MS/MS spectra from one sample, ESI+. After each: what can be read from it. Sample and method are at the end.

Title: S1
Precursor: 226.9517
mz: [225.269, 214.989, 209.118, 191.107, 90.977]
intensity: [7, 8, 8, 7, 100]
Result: Reads as inorganic or metal-containing ion. Observed at 1273 s. Energy setting: 25.

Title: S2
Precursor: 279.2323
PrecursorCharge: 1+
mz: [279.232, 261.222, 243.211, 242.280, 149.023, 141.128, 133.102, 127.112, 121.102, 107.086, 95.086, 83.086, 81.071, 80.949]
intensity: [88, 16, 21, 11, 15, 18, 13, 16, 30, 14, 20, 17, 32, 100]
annotation: ["precursor", "C18H29O+ loss of H2O", null, null, null, "C9H17O+", "C10H13+", "C8H15O+", "C9H13+", "C8H11+", "C7H11+", "C6H11+", "C6H9+", null]
Result: Ion formula C18H31O2+; adduct and structure open. The spectrum may be mixed. Observed at 1274 s. Energy setting: 25.

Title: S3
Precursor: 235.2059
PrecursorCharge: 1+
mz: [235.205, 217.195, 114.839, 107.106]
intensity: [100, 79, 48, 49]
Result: Best ion formula, uncertain: C16H27O+. Observed at 1272 s. Energy setting: 25.

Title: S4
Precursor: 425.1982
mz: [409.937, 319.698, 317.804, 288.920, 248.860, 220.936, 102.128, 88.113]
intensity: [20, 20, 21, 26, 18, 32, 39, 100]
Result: By mass alone: 102.128 C6H16N+, 88.113 C5H14N+. The spectrum may be mixed. Observed at 1272 s. Energy setting: 25.

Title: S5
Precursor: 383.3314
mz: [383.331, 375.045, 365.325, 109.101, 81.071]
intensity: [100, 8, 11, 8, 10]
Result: Ion formula C27H43O+; adduct and structure open. Observed at 1272 s. Energy setting: 25.

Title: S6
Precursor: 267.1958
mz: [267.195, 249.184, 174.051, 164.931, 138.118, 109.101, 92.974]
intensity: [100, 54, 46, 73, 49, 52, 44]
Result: Best ion formula, uncertain: C16H27O3+. A better scan would help confirm this. Observed at 1273 s. Energy setting: 25.

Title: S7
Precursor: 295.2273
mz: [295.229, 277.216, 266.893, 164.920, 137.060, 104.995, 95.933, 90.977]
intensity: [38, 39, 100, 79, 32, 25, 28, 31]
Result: Best ion formula, uncertain: C18H31O3+. A better scan would help confirm this. Some main peaks are unassigned, so the spectrum may be mixed. The spectrum may be mixed. Observed at 1273 s. Energy setting: 25.

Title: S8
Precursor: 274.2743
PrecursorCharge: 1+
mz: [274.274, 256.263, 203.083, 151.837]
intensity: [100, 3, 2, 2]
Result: Best ion formula, uncertain: C16H36NO2+. A better scan would help confirm this. Observed at 1272 s. Energy setting: 25.

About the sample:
Organism or sample type: Homo sapiens
MS platform: Thermo Q Exactive Orbitrap
Run details: genotype: STBD1 knockdown (shSTBD1); extract: methanol-chloroform lipid extraction; material: renal cancer cells; method: positive ion mode; strain: RCC4; medium: DMEM with 10% fetal bovine serum
Data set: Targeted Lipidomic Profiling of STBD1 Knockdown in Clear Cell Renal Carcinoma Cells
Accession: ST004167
